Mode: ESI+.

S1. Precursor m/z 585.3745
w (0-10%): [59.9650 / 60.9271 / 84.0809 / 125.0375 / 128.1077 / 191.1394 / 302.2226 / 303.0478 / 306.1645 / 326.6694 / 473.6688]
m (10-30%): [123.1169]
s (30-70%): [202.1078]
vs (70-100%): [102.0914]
Low-mass fragments fit 123.1169 C9H15+, 102.0914 C5H12NO+, 84.0809 C5H10N+. Retention time: 2.3 min.

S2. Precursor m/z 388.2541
w (0-10%): [54.0440 / 61.9115 / 70.0655 / 78.1137 / 90.0630 / 144.1419 / 164.1719 / 199.9660 / 378.7263]
m (10-30%): [86.0965 / 177.1121 [C8H17O4+ (piece *CCOCCOCCOCCO)] / 371.2273 [C16H35O9+]]
s (30-70%): [133.0860 [C6H13O3+ (piece *CCOCCOCCO)]]
vs (70-100%): [89.0597 [C4H9O2+ (piece *CCOCCO)]]
[M+NH4]+ of C16H34O9, probably Octaethylene glycol, OCCOCCOCCOCCOCCOCCOCCOCCO. Likely class: Organooxygen compounds. Retention time: 2.3 min.
Structure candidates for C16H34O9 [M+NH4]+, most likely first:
  Octaethylene glycol, OCCOCCOCCOCCOCCOCCOCCOCCO: 0.88
  not listed: 0.12

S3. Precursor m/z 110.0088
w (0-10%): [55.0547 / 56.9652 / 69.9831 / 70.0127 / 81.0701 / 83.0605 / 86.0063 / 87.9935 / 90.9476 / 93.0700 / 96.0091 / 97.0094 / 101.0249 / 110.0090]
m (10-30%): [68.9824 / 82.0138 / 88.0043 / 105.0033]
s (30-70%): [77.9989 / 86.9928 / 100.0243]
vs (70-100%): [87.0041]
Reads as magnesium adduct ion (MgC3H4NO2+). Retention time: 2.3 min.

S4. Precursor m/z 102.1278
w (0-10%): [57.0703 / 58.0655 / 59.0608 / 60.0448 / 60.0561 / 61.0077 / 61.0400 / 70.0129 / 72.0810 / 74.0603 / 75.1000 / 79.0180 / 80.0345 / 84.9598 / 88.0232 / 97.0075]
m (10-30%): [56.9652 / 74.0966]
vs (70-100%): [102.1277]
Ion C6H16N+, likely [M+H]+ of C6H15N; structure open. Retention time: 2.4 min.

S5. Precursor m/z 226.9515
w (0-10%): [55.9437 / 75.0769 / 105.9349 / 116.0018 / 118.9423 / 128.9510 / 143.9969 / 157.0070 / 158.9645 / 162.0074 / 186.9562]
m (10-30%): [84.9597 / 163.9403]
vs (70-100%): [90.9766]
Likely inorganic or metal-containing ion. Retention time: 2.4 min.

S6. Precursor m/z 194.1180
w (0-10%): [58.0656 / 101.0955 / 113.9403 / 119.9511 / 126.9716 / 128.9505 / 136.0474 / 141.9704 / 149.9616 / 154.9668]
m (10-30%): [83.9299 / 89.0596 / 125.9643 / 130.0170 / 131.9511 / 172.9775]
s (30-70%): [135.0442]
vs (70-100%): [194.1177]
Best ion formula, uncertain: C11H16NO2+. Retention time: 2.4 min.

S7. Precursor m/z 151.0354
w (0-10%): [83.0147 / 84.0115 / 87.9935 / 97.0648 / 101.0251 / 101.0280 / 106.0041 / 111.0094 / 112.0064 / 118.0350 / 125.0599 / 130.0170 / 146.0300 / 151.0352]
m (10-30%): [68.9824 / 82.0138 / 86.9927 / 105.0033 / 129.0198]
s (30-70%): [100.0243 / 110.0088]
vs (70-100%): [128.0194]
Reads as magnesium adduct ion (MgC5H7N2O2+). Retention time: 2.4 min.

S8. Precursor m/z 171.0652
w (0-10%): [67.0545 [C5H7+] / 69.0337 / 69.0702 / 71.0493 [C4H7O+] / 72.0810 / 84.9597 / 89.0710 / 89.9398 / 111.0440 [C6H7O2+] / 111.0804 / 125.0964 / 126.0630 / 148.9770]
m (10-30%): [88.9526 / 97.0648 [C6H9O+] / 112.0519 / 130.9666 / 142.1465 / 153.0546 [C8H9O3+] / 171.0652 [C8H11O4+ precursor]]
s (30-70%): [100.1120]
vs (70-100%): [125.0598 [C7H9O2+]]
Tentatively Penicillic acid, C=C(C)C(=O)C(=CC(=O)O)OC or a related isomer (C8H10O4, [M+H]+). Retention time: 2.4 min.
Structure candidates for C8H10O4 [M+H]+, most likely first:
  Penicillic acid, C=C(C)C(=O)C(=CC(=O)O)OC: 0.36
  5-hydroxy-4-methoxy-5-prop-1-en-2-ylfuran-2-one, C=C(C)C1(O)OC(=O)C=C1OC: 0.10
  2-methoxy-4-methyl-3-oxocyclopentene-1-carboxylic acid, COC1=C(C(=O)O)CC(C)C1=O: 0.05
  Aspersclerotiorone G, C=C(OC)C1(O)OC(=O)C=C1C: 0.04
  not listed: 0.45

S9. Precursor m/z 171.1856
w (0-10%): [67.0545 [C5H7+] / 71.0493 / 72.0810 [C4H10N+] / 84.9597 / 89.0709 / 89.9398 / 93.0697 [C7H9+] / 97.0647 / 101.1154 / 107.0855 / 109.1012 / 111.0804 / 113.1074 [C6H13N2+] / 125.0960 / 128.1434 [C8H18N+] / 171.1856 [C10H23N2+ precursor]]
m (10-30%): [88.9526 / 125.0599 / 130.9666 / 142.1466 / 148.9771]
vs (70-100%): [100.1120 [C6H14N+]]
Ion C10H23N2+, likely [M+H]+ of C10H22N2; structure open. Retention time: 2.5 min.

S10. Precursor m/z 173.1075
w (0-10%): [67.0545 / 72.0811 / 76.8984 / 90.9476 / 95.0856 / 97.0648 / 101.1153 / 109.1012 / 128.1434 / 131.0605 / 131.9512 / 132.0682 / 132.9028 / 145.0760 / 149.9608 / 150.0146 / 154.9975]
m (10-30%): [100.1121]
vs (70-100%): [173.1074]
Best ion formula, uncertain: C11H13N2+. This spectrum alone may not be enough to confirm it. Retention time: 2.5 min.

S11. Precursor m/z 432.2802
w (0-10%): [70.0654 / 72.0049 / 82.8813 / 86.0964 / 87.0441 [C4H7O2+] / 104.0529 / 134.0893 / 191.0446 / 302.3223 / 415.2544 [C18H39O10+]]
m (10-30%): [177.1123 [C8H17O4+ (piece *CCOCCOCCOCCO)]]
s (30-70%): [133.0861 [C6H13O3+ (piece *CCOCCOCCO)]]
vs (70-100%): [89.0597 [C4H9O2+ (piece *CCOCCO)]]
[M+NH4]+ of C18H38O10, probably Nonaethylene glycol, OCCOCCOCCOCCOCCOCCOCCOCCOCCO. Likely class: Organooxygen compounds. Retention time: 2.5 min.
Structure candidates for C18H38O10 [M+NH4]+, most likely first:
  Nonaethylene glycol, OCCOCCOCCOCCOCCOCCOCCOCCOCCO: 0.87
  not listed: 0.13

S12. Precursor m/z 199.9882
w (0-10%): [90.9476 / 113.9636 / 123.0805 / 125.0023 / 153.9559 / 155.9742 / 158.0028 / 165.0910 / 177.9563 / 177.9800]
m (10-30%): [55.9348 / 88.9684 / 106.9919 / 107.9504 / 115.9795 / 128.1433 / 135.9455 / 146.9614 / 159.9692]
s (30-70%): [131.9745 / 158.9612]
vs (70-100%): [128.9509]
Likely inorganic or metal-containing ion. Retention time: 2.5 min.

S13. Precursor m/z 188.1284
w (0-10%): [55.0546 [C4H7+] / 67.0545 [C5H7+] / 81.0700 [C6H9+] / 85.0648 / 93.0699 [C7H9+] / 109.1012 [C8H13+] / 126.0996 / 143.1264 / 171.1207]
m (10-30%): [71.0494 [C4H7O+] / 79.0544 [C6H7+] / 83.0856 [C6H11+] / 111.0804 [C7H11O+] / 124.1122 [C8H14N+] / 135.0806 [C9H11O+] / 142.1226 [C8H16NO+] / 152.1069 [C9H14NO+] / 153.0909 [C9H13O2+]]
s (30-70%): [97.1012 [C7H13+] / 107.0855 [C8H11+] / 125.0962 [C8H13O+]]
vs (70-100%): [170.1175 [C9H16NO2+]]
Tentatively 9-amino-9-oxononanoic acid, NC(=O)CCCCCCCC(=O)O (C9H17NO3, [M+H]+). Likely class: Fatty Acyls. Retention time: 2.5 min.
Structure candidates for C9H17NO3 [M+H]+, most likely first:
  9-amino-9-oxononanoic acid, NC(=O)CCCCCCCC(=O)O: 0.52
  8-amino-7-oxononanoic acid, CC(N)C(=O)CCCCCC(=O)O: 0.07
  8-amino-2-methyl-8-oxooctanoic acid, CC(CCCCCC(N)=O)C(=O)O: 0.05
  not listed: 0.36

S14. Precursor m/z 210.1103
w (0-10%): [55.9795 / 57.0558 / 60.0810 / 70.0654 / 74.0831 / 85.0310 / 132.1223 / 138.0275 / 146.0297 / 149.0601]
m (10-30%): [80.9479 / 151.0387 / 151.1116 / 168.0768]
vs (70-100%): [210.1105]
Composition C9H17NNaO3+; not identified further. Another ion of the same compound would help confirm this. Retention time: 2.5 min.

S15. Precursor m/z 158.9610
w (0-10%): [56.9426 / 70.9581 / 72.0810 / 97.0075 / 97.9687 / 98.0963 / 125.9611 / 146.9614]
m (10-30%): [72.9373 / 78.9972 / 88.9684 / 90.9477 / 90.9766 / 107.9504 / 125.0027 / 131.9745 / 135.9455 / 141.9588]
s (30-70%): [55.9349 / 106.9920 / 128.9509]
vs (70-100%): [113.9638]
Likely inorganic or metal-containing ion. Retention time: 2.5 min.

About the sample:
Sample origin: Mus sp.
MS platform: Q Exactive
Run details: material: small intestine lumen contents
Data set: Mice GI lumen contents
Tags: Metabolomics, Mice, Mice GI contents
